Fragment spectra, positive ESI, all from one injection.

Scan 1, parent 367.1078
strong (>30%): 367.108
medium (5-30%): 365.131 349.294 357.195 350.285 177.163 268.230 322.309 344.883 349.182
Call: Best ion formula, uncertain: C20H21ClNaO3+. Another ion of the same compound would help confirm this. RT = 6.3 min

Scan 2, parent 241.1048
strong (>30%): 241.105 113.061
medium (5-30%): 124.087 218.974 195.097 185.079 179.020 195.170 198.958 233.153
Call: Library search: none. Candidate ion formulas, none certain: C12H17O5+ (score 0.25, explains 44%). RT = 4.5 min

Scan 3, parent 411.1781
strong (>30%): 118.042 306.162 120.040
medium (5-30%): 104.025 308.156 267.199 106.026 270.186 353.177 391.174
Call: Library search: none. No confident formula. Precursor loses HF to 391.174. RT = 5.1 min

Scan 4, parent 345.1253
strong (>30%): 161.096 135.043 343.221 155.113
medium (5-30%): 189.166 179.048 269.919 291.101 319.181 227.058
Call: Best ion formula, uncertain: C20H22ClO3+. A better scan would help confirm this. Much of the strong signal is not assigned to this ion. RT = 6.3 min

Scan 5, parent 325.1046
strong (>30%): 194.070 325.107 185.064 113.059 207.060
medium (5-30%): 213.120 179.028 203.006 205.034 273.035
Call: Best ion formula, uncertain: C14H22KO6+. Another ion of the same compound would help confirm this. Much of the strong signal is not assigned to this ion. RT = 4.6 min

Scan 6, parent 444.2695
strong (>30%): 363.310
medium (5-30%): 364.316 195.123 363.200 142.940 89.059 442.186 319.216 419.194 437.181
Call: Best ion formula, uncertain: C20H43O8S+. What was isolated is the M+1 isotope of that ion. Estimated probability 0.69. RT = 6.2 min

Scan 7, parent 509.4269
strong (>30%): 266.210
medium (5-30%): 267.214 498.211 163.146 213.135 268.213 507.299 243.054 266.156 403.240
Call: Best ion formula, uncertain: C28H58N2NaO4+. Another ion of the same compound would help confirm this. RT = 5.4 min

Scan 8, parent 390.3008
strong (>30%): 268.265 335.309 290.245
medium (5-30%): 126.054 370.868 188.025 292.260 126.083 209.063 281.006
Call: Best ion formula, uncertain: C24H40NO3+. Much of the strong signal is not assigned to this ion. RT = 5.3 min

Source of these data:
Species: Homo sapiens
MS platform: maXis
Clinical group: healthy
Material: skin swab, armpit
Time: Week 6
Method: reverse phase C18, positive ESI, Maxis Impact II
Dataset: Lululemon clothes study
Keywords: clothes, beauty
